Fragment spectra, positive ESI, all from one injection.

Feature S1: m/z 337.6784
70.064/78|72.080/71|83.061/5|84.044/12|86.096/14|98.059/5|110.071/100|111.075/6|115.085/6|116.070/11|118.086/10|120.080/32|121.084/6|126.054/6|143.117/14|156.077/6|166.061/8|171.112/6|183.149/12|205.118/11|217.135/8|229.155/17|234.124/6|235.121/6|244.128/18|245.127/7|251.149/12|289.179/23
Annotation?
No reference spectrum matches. Formula: undetermined. Small ions: 126.054 C6H8NO2+, 118.086 C5H12NO2+, 116.070 C5H10NO2+, 110.071 C5H8N3+, 98.059 C5H8NO+, 84.044 C4H6NO+. Often a marker: 110.071 (histidine immonium); isomers are possible. Elutes at 4.2 min.

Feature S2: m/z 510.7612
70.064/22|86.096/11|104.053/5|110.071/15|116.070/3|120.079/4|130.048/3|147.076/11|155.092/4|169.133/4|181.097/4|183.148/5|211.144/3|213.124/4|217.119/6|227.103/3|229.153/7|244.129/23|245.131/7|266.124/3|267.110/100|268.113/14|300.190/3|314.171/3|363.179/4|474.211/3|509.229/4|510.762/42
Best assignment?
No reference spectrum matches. Formula: undetermined. Small ions: 147.076 C5H11N2O3+, 110.071 C5H8N3+. Often a marker: 110.071 (histidine immonium); isomers are possible. Elutes at 4.2 min.

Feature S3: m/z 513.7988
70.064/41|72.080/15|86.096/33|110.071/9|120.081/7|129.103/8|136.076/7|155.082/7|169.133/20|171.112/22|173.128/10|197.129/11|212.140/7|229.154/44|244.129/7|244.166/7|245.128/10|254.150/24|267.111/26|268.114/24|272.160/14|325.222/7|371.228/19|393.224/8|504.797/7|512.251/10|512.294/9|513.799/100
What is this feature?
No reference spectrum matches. Formula: undetermined. Small ions: 173.128 C8H17N2O2+, 171.112 C8H15N2O2+, 169.133 C9H17N2O+, 110.071 C5H8N3+, 86.096 C5H12N+, 72.080 C4H10N+. Often a marker: 110.071 (histidine immonium), 86.096 (leucine or isoleucine immonium); isomers are possible. Elutes at 4.2 min.

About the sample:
Organism or sample type: Burkholderia
MS platform: impact
Sample metadata: strain: Burkholderia multivorans ATCC 17616; time: 48 h; medium: LB; extract: solid-phase extraction
Dataset: Burkholderia trimethoprim LB
